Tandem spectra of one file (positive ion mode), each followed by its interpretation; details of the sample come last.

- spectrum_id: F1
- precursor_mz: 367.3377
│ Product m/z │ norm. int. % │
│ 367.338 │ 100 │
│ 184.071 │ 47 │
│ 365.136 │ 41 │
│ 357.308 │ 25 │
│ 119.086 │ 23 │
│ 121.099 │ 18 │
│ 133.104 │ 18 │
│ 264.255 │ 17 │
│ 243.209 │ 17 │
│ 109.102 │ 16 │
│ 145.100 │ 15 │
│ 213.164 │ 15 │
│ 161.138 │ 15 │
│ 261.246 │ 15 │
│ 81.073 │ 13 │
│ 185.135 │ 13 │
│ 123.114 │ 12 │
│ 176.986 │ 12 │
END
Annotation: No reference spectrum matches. No confident formula. By mass alone: 119.086 C9H11+, 109.102 C8H13+. Elutes at 670 s.

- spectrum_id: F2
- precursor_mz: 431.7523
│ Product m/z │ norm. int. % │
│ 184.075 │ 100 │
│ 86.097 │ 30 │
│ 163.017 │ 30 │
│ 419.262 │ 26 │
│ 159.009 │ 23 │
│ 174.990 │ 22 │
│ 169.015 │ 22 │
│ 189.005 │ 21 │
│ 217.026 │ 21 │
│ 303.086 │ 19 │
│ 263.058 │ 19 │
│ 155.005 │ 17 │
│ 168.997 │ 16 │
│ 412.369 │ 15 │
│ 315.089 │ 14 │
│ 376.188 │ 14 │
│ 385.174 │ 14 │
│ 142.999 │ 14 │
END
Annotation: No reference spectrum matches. No confident formula. By mass alone: 142.999 C5H3O5+, 86.097 C5H12N+. Elutes at 701 s.

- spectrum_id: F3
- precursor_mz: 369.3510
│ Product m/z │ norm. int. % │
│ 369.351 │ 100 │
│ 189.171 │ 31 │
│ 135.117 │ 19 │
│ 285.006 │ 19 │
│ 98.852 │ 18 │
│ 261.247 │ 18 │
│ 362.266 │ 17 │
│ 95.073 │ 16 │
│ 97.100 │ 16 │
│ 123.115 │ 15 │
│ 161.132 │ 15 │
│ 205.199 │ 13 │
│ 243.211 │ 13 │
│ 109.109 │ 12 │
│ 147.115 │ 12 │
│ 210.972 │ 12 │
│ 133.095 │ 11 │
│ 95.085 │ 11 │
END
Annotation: Composition C27H45+; not identified further. This scan alone may not settle the call. Elutes at 646 s.

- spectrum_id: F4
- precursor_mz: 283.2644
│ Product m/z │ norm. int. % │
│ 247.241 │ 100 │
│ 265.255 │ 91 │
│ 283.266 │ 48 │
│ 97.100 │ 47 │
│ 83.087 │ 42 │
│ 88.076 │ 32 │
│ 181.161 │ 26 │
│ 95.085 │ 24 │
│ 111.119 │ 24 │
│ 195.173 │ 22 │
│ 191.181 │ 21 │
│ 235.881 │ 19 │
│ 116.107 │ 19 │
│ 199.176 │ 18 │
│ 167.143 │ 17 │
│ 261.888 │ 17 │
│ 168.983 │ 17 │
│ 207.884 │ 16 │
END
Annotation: Composition C18H35O2+; not identified further. Elutes at 653 s.

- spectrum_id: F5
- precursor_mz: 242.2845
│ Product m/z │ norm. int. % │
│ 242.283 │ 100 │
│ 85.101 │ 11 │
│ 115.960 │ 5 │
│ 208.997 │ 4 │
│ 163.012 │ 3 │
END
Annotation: Composition C16H36N+; not identified further. Elutes at 654 s.

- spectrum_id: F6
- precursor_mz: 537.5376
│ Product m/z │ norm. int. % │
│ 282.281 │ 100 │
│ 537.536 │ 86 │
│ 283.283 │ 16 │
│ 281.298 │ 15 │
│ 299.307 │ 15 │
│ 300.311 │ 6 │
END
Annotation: C34H69N2O2+; most likely C34H68N2O2 as [M+H]+. No structure assigned. This scan alone may not settle the call. Elutes at 702 s.
Ranked candidates for C34H68N2O2 [M+H]+: N-[2-(hexadecanoylamino)ethyl]hexadecanamide, CCCCCCCCCCCCCCCC(=O)NCCNC(=O)CCCCCCCCCCCCCCC, p=0.27; 2-hexyl-N-[2-(2-hexyldecanoylamino)ethyl]decanamide, CCCCCCCCC(CCCCCC)C(=O)NCCNC(=O)C(CCCCCC)CCCCCCCC, p=0.03; none of these, p=0.70
Peak formulas, by exact mass: 537.536: C34H69N2O2+ (precursor); 299.307: C18H39N2O+; 282.281: C18H36NO+

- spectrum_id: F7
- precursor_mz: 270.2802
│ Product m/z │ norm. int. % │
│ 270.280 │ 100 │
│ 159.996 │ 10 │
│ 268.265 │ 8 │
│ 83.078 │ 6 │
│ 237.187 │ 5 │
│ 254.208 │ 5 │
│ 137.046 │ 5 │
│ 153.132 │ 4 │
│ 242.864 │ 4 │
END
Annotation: Tentative composition C17H36NO+. This scan alone may not settle the call. Elutes at 674 s.

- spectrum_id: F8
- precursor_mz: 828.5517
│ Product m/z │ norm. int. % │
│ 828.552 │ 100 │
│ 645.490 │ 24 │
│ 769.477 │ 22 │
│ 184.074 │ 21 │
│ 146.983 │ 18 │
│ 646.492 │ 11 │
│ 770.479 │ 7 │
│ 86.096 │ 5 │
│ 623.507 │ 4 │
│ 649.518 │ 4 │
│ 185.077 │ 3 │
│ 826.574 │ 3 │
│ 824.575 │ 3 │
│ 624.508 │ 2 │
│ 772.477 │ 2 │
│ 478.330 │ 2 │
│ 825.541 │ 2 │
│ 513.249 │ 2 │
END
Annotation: A weak lead: PC 38:6, C46H80NO8P, [M+Na]+. Elutes at 695 s.
Peak formulas, by exact mass: 828.552: C46H80NNaO8P+ (precursor); 769.477: C43H71NaO8P+ loss of C3H9N; 146.983: C2H5NaO4P+; 86.096: C5H12N+

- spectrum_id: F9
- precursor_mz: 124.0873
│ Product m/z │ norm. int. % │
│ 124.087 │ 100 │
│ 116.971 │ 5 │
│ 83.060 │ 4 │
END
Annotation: Tentative composition C6H10N3+. Elutes at 726 s.

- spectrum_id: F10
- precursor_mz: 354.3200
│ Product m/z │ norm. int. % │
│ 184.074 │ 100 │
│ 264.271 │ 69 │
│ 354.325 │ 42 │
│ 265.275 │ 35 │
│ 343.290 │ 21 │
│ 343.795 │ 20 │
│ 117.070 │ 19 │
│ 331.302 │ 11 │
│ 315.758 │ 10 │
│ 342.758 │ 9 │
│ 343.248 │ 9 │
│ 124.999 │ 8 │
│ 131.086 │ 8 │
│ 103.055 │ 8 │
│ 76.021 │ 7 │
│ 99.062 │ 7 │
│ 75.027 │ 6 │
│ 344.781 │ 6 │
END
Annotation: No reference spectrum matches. No confident formula. By mass alone: 131.086 C10H11+, 117.070 C9H9+, 103.055 C8H7+. Elutes at 646 s.

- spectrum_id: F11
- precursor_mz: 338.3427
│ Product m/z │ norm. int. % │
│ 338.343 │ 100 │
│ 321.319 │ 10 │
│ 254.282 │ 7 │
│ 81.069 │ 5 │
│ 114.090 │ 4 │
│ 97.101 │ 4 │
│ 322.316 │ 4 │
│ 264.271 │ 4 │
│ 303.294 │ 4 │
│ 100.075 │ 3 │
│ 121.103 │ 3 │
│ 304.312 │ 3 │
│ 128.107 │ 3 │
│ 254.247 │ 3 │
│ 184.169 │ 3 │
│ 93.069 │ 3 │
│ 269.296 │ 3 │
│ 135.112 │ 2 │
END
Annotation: Composition C22H44NO+; not identified further. This scan alone may not settle the call. Elutes at 707 s.

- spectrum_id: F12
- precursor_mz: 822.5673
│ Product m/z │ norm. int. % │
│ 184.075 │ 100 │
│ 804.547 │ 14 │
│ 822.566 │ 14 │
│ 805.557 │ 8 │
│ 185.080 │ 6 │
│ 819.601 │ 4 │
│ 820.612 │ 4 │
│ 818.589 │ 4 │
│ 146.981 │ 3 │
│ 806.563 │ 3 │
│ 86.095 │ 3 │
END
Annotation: Lipid PC 38:6;O (C46H80NO9P, [M+H]+); chains and positions are not fixed. This scan alone may not settle the call. Elutes at 695 s.

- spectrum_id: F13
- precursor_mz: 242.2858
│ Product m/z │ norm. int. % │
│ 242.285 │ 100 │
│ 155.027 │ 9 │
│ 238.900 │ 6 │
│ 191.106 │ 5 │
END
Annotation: Tentative composition C16H36N+. Elutes at 653 s.

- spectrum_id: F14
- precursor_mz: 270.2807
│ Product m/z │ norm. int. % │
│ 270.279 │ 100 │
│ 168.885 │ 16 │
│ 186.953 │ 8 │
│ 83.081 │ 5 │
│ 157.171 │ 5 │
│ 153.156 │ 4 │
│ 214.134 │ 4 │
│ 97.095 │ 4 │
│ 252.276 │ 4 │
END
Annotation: Tentative composition C17H36NO+. This scan alone may not settle the call. Elutes at 677 s.

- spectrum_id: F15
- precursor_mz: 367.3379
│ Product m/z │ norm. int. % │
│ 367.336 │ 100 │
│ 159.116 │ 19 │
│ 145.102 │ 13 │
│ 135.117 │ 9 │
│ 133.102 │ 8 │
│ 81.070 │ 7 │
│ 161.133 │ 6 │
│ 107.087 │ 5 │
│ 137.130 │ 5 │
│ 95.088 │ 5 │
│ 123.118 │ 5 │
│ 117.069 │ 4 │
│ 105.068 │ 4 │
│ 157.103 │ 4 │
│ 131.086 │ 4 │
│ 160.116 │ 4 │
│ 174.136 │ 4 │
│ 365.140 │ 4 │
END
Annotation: Tentative composition C27H43+. Elutes at 664 s.

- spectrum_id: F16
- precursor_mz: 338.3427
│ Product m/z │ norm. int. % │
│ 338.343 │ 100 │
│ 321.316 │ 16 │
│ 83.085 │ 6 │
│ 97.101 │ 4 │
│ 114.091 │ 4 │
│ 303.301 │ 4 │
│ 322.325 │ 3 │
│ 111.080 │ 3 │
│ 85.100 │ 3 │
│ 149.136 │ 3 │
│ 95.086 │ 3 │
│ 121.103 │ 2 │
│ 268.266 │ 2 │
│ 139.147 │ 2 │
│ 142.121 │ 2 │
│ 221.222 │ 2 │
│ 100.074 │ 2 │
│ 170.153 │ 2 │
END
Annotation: A weak lead: FA 22:1 amide, C22H43NO, [M+H]+. Elutes at 704 s.
Peak formulas, by exact mass: 338.343: C22H44NO+ (precursor); 321.316: C22H41O+ loss of NH3; 139.147: C10H19+ loss of C12H25NO; 114.091: C6H12NO+; 111.080: C7H11O+; 97.101: C7H13+; 95.086: C7H11+; 83.085: C6H11+

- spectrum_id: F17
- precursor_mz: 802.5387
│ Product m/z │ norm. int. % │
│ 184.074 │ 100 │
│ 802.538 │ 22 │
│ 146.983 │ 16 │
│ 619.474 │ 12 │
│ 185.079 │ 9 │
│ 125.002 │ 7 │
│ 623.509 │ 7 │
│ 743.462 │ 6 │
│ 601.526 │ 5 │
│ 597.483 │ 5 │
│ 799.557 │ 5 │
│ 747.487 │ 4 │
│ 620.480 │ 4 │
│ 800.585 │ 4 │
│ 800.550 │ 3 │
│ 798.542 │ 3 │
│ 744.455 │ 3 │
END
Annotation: C46H77NO8P+; most likely C46H76NO8P as [M+H]+. No structure assigned. Elutes at 653 s.
Peak formulas, by exact mass: 802.538: C46H77NO8P+ (precursor); 743.462: C43H68O8P+ loss of C3H9N; 184.074: C5H15NO4P+; 146.983: C4H4O4P+

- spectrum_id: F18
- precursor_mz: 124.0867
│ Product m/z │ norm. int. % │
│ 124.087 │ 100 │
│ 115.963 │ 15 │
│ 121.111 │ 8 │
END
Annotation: Composition C6H10N3+; not identified further. This scan alone may not settle the call. Elutes at 706 s.

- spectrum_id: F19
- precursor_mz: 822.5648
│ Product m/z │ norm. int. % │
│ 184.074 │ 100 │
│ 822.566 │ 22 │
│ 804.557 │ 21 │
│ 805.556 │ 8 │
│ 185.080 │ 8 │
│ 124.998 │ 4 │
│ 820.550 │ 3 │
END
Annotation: Lipid PC 38:6;O (C46H80NO9P, [M+H]+); chains and positions are not fixed. This scan alone may not settle the call. Elutes at 694 s.
Peak formulas, by exact mass: 822.566: C46H81NO9P+ (precursor); 804.557: C46H79NO8P+ loss of H2O; 184.074: C5H15NO4P+

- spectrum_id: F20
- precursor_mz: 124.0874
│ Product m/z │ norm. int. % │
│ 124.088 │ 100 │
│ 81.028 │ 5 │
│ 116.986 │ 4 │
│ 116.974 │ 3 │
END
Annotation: Tentative composition C6H10N3+. Elutes at 725 s.

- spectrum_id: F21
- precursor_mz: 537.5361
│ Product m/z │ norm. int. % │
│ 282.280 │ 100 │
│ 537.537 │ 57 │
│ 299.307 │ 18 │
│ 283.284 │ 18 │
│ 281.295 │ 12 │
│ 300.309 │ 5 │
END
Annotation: C34H69N2O2+; most likely C34H68N2O2 as [M+H]+. No structure assigned. This scan alone may not settle the call. Elutes at 701 s.
Ranked candidates for C34H68N2O2 [M+H]+: N-[2-(hexadecanoylamino)ethyl]hexadecanamide, CCCCCCCCCCCCCCCC(=O)NCCNC(=O)CCCCCCCCCCCCCCC, p=0.27; 2-hexyl-N-[2-(2-hexyldecanoylamino)ethyl]decanamide, CCCCCCCCC(CCCCCC)C(=O)NCCNC(=O)C(CCCCCC)CCCCCCCC, p=0.03; none of these, p=0.70
Peak formulas, by exact mass: 537.537: C34H69N2O2+ (precursor); 299.307: C18H39N2O+; 282.280: C18H36NO+; 281.295: C18H37N2+

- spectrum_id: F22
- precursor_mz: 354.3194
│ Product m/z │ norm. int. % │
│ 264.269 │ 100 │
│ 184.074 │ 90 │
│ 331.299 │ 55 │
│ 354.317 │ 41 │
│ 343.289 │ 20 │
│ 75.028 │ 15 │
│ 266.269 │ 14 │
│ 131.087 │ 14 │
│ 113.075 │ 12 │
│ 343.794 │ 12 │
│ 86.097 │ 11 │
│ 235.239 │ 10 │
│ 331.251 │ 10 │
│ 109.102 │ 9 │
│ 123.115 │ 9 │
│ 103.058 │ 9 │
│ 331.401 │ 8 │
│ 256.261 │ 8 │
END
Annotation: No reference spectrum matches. No confident formula. By mass alone: 109.102 C8H13+, 86.097 C5H12N+. Elutes at 654 s.

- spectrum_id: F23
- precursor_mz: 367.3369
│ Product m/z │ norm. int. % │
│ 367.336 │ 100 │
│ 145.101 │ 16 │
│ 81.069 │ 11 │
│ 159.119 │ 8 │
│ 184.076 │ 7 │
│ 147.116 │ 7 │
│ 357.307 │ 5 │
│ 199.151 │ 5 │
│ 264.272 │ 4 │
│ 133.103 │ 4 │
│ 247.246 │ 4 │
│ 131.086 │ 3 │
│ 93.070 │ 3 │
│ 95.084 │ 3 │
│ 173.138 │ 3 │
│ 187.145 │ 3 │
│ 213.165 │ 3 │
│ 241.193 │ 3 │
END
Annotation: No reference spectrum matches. No confident formula. By mass alone: 145.101 C11H13+, 131.086 C10H11+, 93.070 C7H9+. Elutes at 666 s.

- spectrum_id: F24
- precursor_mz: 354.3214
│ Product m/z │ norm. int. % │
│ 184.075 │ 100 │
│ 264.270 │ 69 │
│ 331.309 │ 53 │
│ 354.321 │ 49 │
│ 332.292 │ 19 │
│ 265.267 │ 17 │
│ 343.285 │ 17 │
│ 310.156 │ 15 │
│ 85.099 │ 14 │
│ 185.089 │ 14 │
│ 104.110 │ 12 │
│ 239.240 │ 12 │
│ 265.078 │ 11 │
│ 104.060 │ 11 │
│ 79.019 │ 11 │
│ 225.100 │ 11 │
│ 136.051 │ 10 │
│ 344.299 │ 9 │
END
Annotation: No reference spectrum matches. No confident formula. Elutes at 652 s.

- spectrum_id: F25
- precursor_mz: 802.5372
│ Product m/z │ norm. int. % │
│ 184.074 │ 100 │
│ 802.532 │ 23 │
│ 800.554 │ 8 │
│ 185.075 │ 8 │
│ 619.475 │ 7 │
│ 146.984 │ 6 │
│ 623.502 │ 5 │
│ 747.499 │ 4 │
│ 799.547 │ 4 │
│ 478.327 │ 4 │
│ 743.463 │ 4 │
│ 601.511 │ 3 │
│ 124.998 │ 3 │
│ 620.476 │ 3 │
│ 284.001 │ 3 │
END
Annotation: C46H77NO8P+; most likely C46H76NO8P as [M+H]+. No structure assigned. This scan alone may not settle the call. Elutes at 654 s.
Peak formulas, by exact mass: 802.532: C46H77NO8P+ (precursor); 184.074: C5H15NO4P+; 146.984: C4H4O4P+

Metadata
Organism or sample type: Mus musculus
Mass spectrometer: Bruker impact HD (Q-TOF)
Preparation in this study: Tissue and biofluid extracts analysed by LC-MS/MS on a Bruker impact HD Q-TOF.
Treatment: poly(I:C) (maternal immune stimulation)
Material: fetal liver
Time: embryonic day 17.5
Project: Maternal and fetal metabolites during MIA (mouse) E17.5
Accession: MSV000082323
